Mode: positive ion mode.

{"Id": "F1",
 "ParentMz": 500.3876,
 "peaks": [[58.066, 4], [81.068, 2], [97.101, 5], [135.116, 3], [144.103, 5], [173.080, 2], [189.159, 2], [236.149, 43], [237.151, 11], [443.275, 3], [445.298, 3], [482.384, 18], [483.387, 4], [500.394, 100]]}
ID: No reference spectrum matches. Formula: undetermined. By mass alone: 144.103 C7H14NO2+, 135.116 C10H15+, 97.101 C7H13+, 58.066 C3H8N+. Retention 566 s.

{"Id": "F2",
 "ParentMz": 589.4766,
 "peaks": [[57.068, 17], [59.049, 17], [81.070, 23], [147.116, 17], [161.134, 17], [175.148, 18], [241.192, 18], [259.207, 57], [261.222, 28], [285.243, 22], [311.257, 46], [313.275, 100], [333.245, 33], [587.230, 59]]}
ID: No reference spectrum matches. Formula: undetermined. By mass alone: 147.116 C11H15+, 81.070 C6H9+, 59.049 C3H7O+. Retention 694 s.

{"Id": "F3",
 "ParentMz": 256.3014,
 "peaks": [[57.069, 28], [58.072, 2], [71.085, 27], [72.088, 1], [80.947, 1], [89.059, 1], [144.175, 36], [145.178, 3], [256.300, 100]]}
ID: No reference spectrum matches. Formula: undetermined. By mass alone: 144.175 C9H22N+, 71.085 C5H11+, 57.069 C4H9+. Retention 910 s.

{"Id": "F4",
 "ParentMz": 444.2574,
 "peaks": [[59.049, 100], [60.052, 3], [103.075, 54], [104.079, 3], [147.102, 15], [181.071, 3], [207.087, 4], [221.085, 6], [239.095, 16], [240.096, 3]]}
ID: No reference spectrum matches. Formula: undetermined. By mass alone: 103.075 C5H11O2+, 59.049 C3H7O+. Retention 616 s.

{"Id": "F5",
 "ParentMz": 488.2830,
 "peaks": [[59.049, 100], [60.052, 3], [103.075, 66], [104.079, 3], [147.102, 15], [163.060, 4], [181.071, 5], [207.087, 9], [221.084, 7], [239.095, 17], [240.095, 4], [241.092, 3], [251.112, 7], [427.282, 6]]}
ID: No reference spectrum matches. Formula: undetermined. By mass alone: 147.102 C7H15O3+, 59.049 C3H7O+. Retention 615 s.

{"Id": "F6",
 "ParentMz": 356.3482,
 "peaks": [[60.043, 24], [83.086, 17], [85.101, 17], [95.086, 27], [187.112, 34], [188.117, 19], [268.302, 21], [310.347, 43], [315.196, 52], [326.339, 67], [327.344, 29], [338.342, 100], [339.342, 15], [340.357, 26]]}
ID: Best ion formula, uncertain: C22H46NO2+. Retention 545 s.

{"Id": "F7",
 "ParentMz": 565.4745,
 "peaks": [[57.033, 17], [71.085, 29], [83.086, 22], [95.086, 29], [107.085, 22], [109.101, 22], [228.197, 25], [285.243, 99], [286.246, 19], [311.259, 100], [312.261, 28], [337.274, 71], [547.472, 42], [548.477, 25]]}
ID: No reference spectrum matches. Formula: undetermined. By mass alone: 109.101 C8H13+, 107.085 C8H11+, 95.086 C7H11+, 83.086 C6H11+, 71.085 C5H11+, 57.033 C3H5O+. Retention 698 s.

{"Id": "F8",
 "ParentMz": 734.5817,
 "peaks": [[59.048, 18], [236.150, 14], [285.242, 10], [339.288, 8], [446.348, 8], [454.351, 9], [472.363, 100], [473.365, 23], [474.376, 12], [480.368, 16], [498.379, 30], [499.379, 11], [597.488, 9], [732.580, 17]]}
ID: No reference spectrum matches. Formula: undetermined. Retention 708 s.

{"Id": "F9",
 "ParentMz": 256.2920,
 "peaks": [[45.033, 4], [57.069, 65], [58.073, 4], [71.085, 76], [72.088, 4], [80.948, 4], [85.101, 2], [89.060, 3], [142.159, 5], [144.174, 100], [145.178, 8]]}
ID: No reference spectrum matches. Formula: undetermined. Retention 916 s.

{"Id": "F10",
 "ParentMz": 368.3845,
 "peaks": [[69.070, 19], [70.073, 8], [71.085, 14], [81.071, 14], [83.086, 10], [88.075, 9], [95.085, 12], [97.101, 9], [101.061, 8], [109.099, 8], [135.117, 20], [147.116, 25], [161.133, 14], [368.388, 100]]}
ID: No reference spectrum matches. Formula: undetermined. By mass alone: 135.117 C10H15+, 97.101 C7H13+, 95.085 C7H11+, 88.075 C4H10NO+, 83.086 C6H11+, 71.085 C5H11+, 69.070 C5H9+. Retention 706 s.

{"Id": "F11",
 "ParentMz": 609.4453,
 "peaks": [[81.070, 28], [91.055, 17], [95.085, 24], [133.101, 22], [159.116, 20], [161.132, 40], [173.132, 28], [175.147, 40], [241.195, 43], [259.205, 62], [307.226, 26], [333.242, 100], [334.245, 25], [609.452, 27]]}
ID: Best ion formula, uncertain: C39H61O5+. Retention 670 s.
Fragment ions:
  609.452 C39H61O5+ precursor
  333.242 C21H33O3+
  307.226 C19H31O3+
  259.205 C18H27O+
  241.195 C18H25+
  175.147 C13H19+
  173.132 C13H17+
  161.132 C12H17+
  159.116 C12H15+
  133.101 C10H13+
  95.085 C7H11+
  91.055 C7H7+
  81.070 C6H9+

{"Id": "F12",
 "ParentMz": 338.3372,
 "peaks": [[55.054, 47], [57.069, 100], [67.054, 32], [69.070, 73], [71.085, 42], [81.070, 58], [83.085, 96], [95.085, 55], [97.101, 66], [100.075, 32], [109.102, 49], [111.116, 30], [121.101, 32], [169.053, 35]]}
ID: Best ion formula, uncertain: C22H44NO+. Confidence 0.80. Retention 611 s.
Fragment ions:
  121.101 C9H13+
  111.116 C8H15+
  109.102 C8H13+
  100.075 C5H10NO+
  97.101 C7H13+
  95.085 C7H11+
  83.085 C6H11+
  81.070 C6H9+
  71.085 C5H11+
  69.070 C5H9+
  67.054 C5H7+
  57.069 C4H9+
  55.054 C4H7+

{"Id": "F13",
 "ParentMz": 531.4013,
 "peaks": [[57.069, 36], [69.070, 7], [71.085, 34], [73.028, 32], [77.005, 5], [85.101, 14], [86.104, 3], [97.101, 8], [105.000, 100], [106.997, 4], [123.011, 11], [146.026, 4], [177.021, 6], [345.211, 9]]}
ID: [M+H]+ of C30H58O5S; probably CCCCCCCCCCCCOC(=O)CCSCCC(=O)OCCCCCCC(O)CCCCC or a near isomer. Class: Carboxylic acids and derivatives. Confidence 0.86. Retention 702 s.
Fragment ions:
  177.021 C6H9O4S+
  123.011 C3H7O3S+
  105.000 C3H5O2S+
  97.101 C7H13+
  85.101 C6H13+
  77.005 C2H5OS+
  73.028 C3H5O2+
  71.085 C5H11+
  69.070 C5H9+
  57.069 C4H9+
Ranked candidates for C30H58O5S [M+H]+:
  Didodecyl 3,3'-sulphinylbispropionate, CCCCCCCCCCCCOC(=O)CC[S+]([O-])CCC(=O)OCCCCCCCCCCCC 0.30
  CCCCCCCCCCCCOC(=O)CCSCCC(=O)OCCCCCCC(O)CCCCC 0.05
  CCCCCCCCCCCCOC(=O)CCSCC(O)C(=O)OCCCCCCCCCCCC 0.04
  CC(C)CCCCCCCCCOC(=O)CC[S+]([O-])CCC(=O)OCCCCCCCCCC(C)C (in silico) 0.03
  CCCCCCCCCCCCOC(=O)CCSCCC(=O)OCCCCCCCCCCCCO (in silico) 0.03
  none of these 0.55

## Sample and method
Species: Taonia atomaria
Mass spectrometer: LCMS q-Tof
Preparation in this study: Fronds dipped 5 s in methanol; UHPLC (Kinetex phenylhexyl) with Bruker QToF Impact II, positive ESI; XCMS processing.
Study design: Surface metabolome of the brown alga Taonia atomaria was monitored monthly from February to July 2017 at five Mediterranean sites with different trace metal contamination. The study relates surface metabolite profiles to season, site, and environmental parameters such as temperature and copper.
Extract: methanol, 5 s dip
Material: algal surface extract
Project: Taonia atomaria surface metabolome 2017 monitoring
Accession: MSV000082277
